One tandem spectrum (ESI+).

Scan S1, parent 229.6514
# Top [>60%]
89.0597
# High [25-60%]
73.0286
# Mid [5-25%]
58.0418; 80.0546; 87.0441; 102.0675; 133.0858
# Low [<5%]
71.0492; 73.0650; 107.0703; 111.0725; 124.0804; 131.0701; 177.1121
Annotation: No annotation. Retention time: 3.2 min.

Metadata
Source given for the study: environmental samples
Acquired on: Q Exactive
Method: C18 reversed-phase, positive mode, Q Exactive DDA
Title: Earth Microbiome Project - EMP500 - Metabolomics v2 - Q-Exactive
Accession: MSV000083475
